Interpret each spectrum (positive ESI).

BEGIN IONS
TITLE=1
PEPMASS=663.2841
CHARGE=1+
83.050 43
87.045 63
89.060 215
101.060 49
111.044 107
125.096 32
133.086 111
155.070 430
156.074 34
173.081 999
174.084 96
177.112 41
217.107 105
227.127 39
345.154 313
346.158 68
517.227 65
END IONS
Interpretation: Ion formula probably C30H47O16+. This ion alone may not settle the call. Confidence 0.89. Eluted at 4.3 min.
Peak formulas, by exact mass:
517.227: C24H37O12+
345.154: C16H25O8+
217.107: C10H17O5+
177.112: C8H17O4+
173.081: C8H13O4+
155.070: C8H11O3+
111.044: C6H7O2+
101.060: C5H9O2+
89.060: C4H9O2+
87.045: C4H7O2+
83.050: C5H7O+

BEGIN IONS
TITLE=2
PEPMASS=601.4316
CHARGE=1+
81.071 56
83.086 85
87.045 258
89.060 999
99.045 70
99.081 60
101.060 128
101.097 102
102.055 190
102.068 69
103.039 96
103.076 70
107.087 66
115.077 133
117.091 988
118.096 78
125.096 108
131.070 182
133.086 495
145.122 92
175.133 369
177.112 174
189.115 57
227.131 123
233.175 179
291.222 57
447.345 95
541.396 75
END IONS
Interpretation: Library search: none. No formula scored well. Low-mass fragments fit 125.096 C8H13O+, 117.091 C6H13O2+, 103.076 C5H11O2+, 103.039 C4H7O3+, 102.055 C4H8NO2+, 101.097 C6H13O+, 101.060 C5H9O2+, 99.081 C6H11O+, 99.045 C5H7O2+, 89.060 C4H9O2+, 87.045 C4H7O2+, 83.086 C6H11+, 81.071 C6H9+. Often a marker: 89.060 (polyethylene glycol unit); isomers are possible. Eluted at 4.3 min.

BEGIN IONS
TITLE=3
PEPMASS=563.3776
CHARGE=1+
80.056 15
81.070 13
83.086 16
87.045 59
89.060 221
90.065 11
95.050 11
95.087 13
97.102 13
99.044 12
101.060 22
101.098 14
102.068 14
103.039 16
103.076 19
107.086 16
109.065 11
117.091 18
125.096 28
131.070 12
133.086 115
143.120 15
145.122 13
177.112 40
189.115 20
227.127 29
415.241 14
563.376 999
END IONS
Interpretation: [M+Na]+ of C27H56O10; best candidate, uncertain: PPG (9), CC(O)COC(C)COC(C)COC(C)COC(C)COC(C)COC(C)COC(C)COC(C)CO. Class: Organooxygen compounds. This ion alone may not settle the call. Confidence 0.58. Eluted at 4.3 min.
Peak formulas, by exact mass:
563.376: precursor
227.127: C12H19O4+
177.112: C8H17O4+
145.122: C8H17O2+
131.070: C6H11O3+
125.096: C8H13O+
117.091: C6H13O2+
109.065: C7H9O+
107.086: C8H11+
103.076: C5H11O2+
103.039: C4H7O3+
101.060: C5H9O2+
99.044: C5H7O2+
97.102: C7H13+
95.050: C6H7O+
89.060: C4H9O2+
87.045: C4H7O2+
83.086: C6H11+
81.070: C6H9+

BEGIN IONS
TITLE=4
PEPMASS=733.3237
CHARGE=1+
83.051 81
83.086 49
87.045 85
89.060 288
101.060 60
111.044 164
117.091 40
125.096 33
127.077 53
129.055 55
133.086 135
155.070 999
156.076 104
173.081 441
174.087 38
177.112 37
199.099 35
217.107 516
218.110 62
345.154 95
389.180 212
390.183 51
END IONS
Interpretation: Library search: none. Formula candidates: C32H54NaO17+ 0.47. Low-mass fragments fit 111.044 C6H7O2+, 101.060 C5H9O2+, 89.060 C4H9O2+, 87.045 C4H7O2+. Often a marker: 89.060 (polyethylene glycol unit); isomers are possible. Eluted at 4.3 min.

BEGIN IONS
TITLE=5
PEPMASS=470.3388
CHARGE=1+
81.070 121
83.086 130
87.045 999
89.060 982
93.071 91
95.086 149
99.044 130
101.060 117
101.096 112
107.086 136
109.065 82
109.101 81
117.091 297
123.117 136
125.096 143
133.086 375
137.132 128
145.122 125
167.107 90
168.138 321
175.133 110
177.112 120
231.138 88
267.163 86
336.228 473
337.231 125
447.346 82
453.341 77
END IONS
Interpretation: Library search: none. No formula scored well. Low-mass fragments fit 137.132 C10H17+, 123.117 C9H15+, 117.091 C6H13O2+, 109.101 C8H13+, 109.065 C7H9O+, 107.086 C8H11+, 101.096 C6H13O+, 101.060 C5H9O2+, 99.044 C5H7O2+, 95.086 C7H11+, 89.060 C4H9O2+, 87.045 C4H7O2+, 83.086 C6H11+, 81.070 C6H9+. Often a marker: 89.060 (polyethylene glycol unit); isomers are possible. Eluted at 4.3 min.

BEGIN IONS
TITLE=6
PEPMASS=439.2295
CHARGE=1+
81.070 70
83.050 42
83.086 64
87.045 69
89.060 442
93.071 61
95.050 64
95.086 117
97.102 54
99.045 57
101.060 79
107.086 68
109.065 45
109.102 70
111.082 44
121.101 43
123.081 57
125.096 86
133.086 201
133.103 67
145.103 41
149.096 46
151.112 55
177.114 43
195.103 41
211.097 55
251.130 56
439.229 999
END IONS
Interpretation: Ion formula probably C21H36NaO8+. Eluted at 4.3 min.
Peak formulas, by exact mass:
439.229: precursor
211.097: C11H15O4+
195.103: C11H15O3+
151.112: C10H15O+
149.096: C10H13O+
125.096: C8H13O+
123.081: C8H11O+
121.101: C9H13+
109.102: C8H13+
109.065: C7H9O+
107.086: C8H11+
101.060: C5H9O2+
99.045: C5H7O2+
97.102: C7H13+
95.086: C7H11+
95.050: C6H7O+
89.060: C4H9O2+
87.045: C4H7O2+
83.086: C6H11+
83.050: C5H7O+
81.070: C6H9+

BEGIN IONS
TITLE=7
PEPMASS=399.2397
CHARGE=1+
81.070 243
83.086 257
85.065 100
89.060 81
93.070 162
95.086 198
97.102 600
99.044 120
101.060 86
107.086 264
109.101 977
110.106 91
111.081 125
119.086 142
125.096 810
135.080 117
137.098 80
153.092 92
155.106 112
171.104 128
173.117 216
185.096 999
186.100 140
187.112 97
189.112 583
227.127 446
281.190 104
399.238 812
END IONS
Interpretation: Ion C21H35O7+, likely [M+H]+ of C21H34O7; structure open. Confidence 0.71. Eluted at 4.4 min.
Peak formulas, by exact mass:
399.238: precursor
281.190: C20H25O+
227.127: C12H19O4+
189.112: C9H17O4+
187.112: C13H15O+
185.096: C13H13O+
173.117: C9H17O3+
155.106: C9H15O2+
153.092: C9H13O2+
135.080: C9H11O+
125.096: C8H13O+
119.086: C9H11+
111.081: C7H11O+
109.101: C8H13+
107.086: C8H11+
101.060: C5H9O2+
99.044: C5H7O2+
97.102: C7H13+
95.086: C7H11+
93.070: C7H9+
89.060: C4H9O2+
85.065: C5H9O+
83.086: C6H11+
81.070: C6H9+

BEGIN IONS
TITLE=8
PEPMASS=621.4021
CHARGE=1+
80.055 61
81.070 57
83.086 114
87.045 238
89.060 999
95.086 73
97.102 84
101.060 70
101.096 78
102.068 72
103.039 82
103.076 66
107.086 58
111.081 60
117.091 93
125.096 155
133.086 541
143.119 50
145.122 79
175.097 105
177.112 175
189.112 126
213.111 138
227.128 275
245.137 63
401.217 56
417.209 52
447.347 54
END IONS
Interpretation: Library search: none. No formula scored well. Low-mass fragments fit 125.096 C8H13O+, 117.091 C6H13O2+, 111.081 C7H11O+, 107.086 C8H11+, 103.076 C5H11O2+, 103.039 C4H7O3+, 101.096 C6H13O+, 101.060 C5H9O2+, 97.102 C7H13+, 95.086 C7H11+, 89.060 C4H9O2+, 87.045 C4H7O2+, 83.086 C6H11+, 81.070 C6H9+. Often a marker: 89.060 (polyethylene glycol unit); isomers are possible. Eluted at 4.4 min.

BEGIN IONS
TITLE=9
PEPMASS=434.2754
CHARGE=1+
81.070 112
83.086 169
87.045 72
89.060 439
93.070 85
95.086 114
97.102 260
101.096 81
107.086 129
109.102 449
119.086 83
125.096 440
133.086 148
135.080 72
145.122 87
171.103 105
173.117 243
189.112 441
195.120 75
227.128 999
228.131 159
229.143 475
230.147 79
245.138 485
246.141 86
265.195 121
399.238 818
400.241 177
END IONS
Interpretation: Ion C21H40NO8+, likely [M+NH4]+ of C21H36O8; structure open. Confidence 0.97. Eluted at 4.4 min.
Peak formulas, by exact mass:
399.238: C21H35O7+ (H2O + NH3 lost)
245.138: C12H21O5+
229.143: C12H21O4+
227.128: C12H19O4+
189.112: C9H17O4+
173.117: C9H17O3+
145.122: C8H17O2+
135.080: C9H11O+
125.096: C8H13O+
119.086: C9H11+
109.102: C8H13+
107.086: C8H11+
101.096: C6H13O+
97.102: C7H13+
95.086: C7H11+
93.070: C7H9+
89.060: C4H9O2+
87.045: C4H7O2+
83.086: C6H11+
81.070: C6H9+

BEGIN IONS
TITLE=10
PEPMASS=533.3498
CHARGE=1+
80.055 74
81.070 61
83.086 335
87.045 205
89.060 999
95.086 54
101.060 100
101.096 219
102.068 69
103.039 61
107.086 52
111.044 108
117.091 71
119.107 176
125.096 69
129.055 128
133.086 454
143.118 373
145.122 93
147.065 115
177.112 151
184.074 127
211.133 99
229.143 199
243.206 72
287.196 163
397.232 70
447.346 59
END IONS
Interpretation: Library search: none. No formula scored well. Low-mass fragments fit 129.055 C6H9O3+, 119.107 C6H15O2+, 117.091 C6H13O2+, 111.044 C6H7O2+, 107.086 C8H11+, 103.039 C4H7O3+, 101.096 C6H13O+, 101.060 C5H9O2+, 95.086 C7H11+, 89.060 C4H9O2+, 87.045 C4H7O2+, 83.086 C6H11+, 81.070 C6H9+. Often a marker: 89.060 (polyethylene glycol unit); isomers are possible. Eluted at 4.4 min.

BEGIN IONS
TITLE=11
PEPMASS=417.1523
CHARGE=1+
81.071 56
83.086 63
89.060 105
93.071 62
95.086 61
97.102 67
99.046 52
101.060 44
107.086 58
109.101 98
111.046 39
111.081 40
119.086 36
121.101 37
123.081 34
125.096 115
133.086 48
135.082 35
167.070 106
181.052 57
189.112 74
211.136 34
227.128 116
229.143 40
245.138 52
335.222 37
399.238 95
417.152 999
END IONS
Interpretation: Ion C20H26NaO8+, likely [M+Na]+ of C20H26O8; structure open. This ion alone may not settle the call. Confidence 0.90. Eluted at 4.4 min.
Peak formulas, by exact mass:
417.152: precursor
245.138: C12H21O5+
229.143: C12H21O4+
227.128: C12H19O4+
189.112: C9H17O4+
167.070: C9H11O3+
125.096: C8H13O+
123.081: C8H11O+
121.101: C9H13+
119.086: C9H11+
111.081: C7H11O+
109.101: C8H13+
107.086: C8H11+
101.060: C5H9O2+
97.102: C7H13+
95.086: C7H11+
89.060: C4H9O2+
83.086: C6H11+

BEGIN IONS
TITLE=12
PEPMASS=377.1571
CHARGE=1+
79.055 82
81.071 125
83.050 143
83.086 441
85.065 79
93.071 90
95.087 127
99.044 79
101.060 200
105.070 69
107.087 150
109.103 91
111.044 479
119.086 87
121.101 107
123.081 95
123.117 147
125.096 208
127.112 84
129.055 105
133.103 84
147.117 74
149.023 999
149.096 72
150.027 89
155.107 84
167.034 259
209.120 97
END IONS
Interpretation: Ion formula probably C20H25O7+. This ion alone may not settle the call. Confidence 0.70. Eluted at 4.4 min.
Peak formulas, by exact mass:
167.034: C8H7O4+
155.107: C9H15O2+
149.096: C10H13O+
149.023: C8H5O3+
147.117: C11H15+
129.055: C6H9O3+
127.112: C8H15O+
125.096: C8H13O+
123.117: C9H15+
123.081: C8H11O+
121.101: C9H13+
119.086: C9H11+
111.044: C6H7O2+
105.070: C8H9+
101.060: C5H9O2+
99.044: C5H7O2+
85.065: C5H9O+
83.086: C6H11+
83.050: C5H7O+
81.071: C6H9+
79.055: C6H7+

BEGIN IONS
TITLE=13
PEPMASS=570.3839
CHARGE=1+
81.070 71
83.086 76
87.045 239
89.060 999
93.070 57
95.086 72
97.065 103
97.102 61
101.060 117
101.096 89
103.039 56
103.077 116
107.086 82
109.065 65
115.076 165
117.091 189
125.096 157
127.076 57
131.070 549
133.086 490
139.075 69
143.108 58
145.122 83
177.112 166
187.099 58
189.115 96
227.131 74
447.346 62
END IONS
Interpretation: Ion formula probably C27H56NO11+. Confidence 0.64. Eluted at 4.4 min.
Peak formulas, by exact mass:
177.112: C8H17O4+
145.122: C8H17O2+
139.075: C8H11O2+
131.070: C6H11O3+
127.076: C7H11O2+
125.096: C8H13O+
117.091: C6H13O2+
115.076: C6H11O2+
109.065: C7H9O+
107.086: C8H11+
103.039: C4H7O3+
101.096: C6H13O+
101.060: C5H9O2+
97.102: C7H13+
97.065: C6H9O+
95.086: C7H11+
93.070: C7H9+
89.060: C4H9O2+
87.045: C4H7O2+
83.086: C6H11+
81.070: C6H9+

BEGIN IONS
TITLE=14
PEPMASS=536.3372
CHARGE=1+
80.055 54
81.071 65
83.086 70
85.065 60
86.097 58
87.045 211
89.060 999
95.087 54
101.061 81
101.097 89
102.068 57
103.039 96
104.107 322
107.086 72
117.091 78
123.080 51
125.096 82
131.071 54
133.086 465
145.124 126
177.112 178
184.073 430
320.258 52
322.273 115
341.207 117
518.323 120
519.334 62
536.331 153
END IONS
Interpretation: Tentatively the lipid LPC 18:2;O (C26H50NO8P, [M+H]+). This scan alone may not settle the call. Confidence 0.62. Eluted at 4.4 min.
Peak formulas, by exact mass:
536.331: precursor
518.323: C26H49NO7P+ (H2O lost)
322.273: C20H36NO2+
320.258: C20H34NO2+
184.073: C5H15NO4P+
177.112: C8H17O4+
131.071: C6H11O3+
125.096: C8H13O+
123.080: C8H11O+
117.091: C6H13O2+
107.086: C8H11+
104.107: C5H14NO+
103.039: C4H7O3+
101.097: C6H13O+
89.060: C4H9O2+
87.045: C4H7O2+
86.097: C5H12N+
85.065: C5H9O+
83.086: C6H11+

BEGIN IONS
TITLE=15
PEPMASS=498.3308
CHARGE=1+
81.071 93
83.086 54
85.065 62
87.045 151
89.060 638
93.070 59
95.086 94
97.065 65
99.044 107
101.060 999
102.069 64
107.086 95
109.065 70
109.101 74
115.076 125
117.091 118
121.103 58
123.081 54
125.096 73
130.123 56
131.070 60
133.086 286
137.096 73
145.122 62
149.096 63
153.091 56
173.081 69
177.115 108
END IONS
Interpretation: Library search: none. No formula scored well. Low-mass fragments fit 130.123 C7H16NO+, 125.096 C8H13O+, 123.081 C8H11O+, 117.091 C6H13O2+, 115.076 C6H11O2+, 109.101 C8H13+, 109.065 C7H9O+, 107.086 C8H11+, 101.060 C5H9O2+, 99.044 C5H7O2+, 97.065 C6H9O+, 95.086 C7H11+, 93.070 C7H9+, 89.060 C4H9O2+, 87.045 C4H7O2+, 85.065 C5H9O+, 83.086 C6H11+, 81.071 C6H9+. Often a marker: 89.060 (polyethylene glycol unit); isomers are possible. Eluted at 4.4 min.

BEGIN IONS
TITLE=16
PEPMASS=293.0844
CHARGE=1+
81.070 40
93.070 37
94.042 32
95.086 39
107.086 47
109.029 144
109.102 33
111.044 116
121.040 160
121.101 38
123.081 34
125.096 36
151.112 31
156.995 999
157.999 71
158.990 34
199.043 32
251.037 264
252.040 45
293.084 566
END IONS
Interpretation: [M+H]+ of C15H16O4S; best candidate, uncertain: 4-((4-Isopropoxyphenyl)sulfonyl)phenol, CC(C)Oc1ccc(S(=O)(=O)c2ccc(O)cc2)cc1. Class: Benzene and substituted derivatives. Confidence 0.58. Eluted at 4.4 min.
Peak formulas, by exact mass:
293.084: precursor
251.037: C12H11O4S+ (C3H6 lost)
156.995: C6H5O3S+
111.044: C6H7O2+
109.029: C6H5O2+
107.086: C8H11+
Chance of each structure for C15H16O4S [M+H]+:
58% 4-((4-Isopropoxyphenyl)sulfonyl)phenol, CC(C)Oc1ccc(S(=O)(=O)c2ccc(O)cc2)cc1
42% something else

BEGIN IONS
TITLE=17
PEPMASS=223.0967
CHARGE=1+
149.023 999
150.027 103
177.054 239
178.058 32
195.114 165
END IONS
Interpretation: [M+H]+ of C12H14O4, probably Diethyl phthalate, CCOC(=O)c1ccccc1C(=O)OCC. Confidence 0.84. Eluted at 4.5 min.
Peak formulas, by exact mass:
177.054: C10H9O3+ (C2H6O lost)
149.023: C8H5O3+ (C4H10O lost)
Chance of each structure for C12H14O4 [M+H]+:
84% Diethyl phthalate, CCOC(=O)c1ccccc1C(=O)OCC
16% something else

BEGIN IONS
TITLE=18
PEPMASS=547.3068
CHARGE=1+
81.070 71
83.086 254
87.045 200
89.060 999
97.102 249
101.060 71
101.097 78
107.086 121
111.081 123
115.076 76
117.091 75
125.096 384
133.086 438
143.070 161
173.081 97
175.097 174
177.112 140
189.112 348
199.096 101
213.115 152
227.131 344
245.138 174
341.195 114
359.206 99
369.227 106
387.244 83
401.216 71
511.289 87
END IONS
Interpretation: Ion formula probably C27H47O11+. Eluted at 4.5 min.
Peak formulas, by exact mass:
511.289: C27H43O9+ (2 H2O lost)
401.216: C20H33O8+
369.227: C20H33O6+
359.206: C18H31O7+
341.195: C18H29O6+
245.138: C12H21O5+
199.096: C10H15O4+
189.112: C9H17O4+
177.112: C8H17O4+
175.097: C8H15O4+
173.081: C8H13O4+
143.070: C7H11O3+
125.096: C8H13O+
117.091: C6H13O2+
115.076: C6H11O2+
111.081: C7H11O+
107.086: C8H11+
101.097: C6H13O+
101.060: C5H9O2+
97.102: C7H13+
89.060: C4H9O2+
87.045: C4H7O2+
83.086: C6H11+
81.070: C6H9+

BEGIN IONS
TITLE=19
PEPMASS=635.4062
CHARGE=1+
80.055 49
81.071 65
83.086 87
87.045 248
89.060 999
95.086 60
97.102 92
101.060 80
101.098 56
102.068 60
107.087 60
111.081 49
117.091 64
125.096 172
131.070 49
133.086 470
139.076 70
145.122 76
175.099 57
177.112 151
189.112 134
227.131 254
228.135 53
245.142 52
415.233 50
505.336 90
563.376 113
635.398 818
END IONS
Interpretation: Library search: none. No formula scored well. Low-mass fragments fit 125.096 C8H13O+, 117.091 C6H13O2+, 101.060 C5H9O2+, 97.102 C7H13+, 95.086 C7H11+, 89.060 C4H9O2+, 87.045 C4H7O2+, 83.086 C6H11+, 81.071 C6H9+. Often a marker: 89.060 (polyethylene glycol unit); isomers are possible. Eluted at 4.5 min.

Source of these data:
Sample origin: Homo sapiens
Mass spectrometer: Q Exactive
Study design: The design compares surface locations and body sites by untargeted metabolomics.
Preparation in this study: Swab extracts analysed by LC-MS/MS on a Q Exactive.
Sample metadata: material: skin swab; area: right
Data set: MS Human habitat Group 3
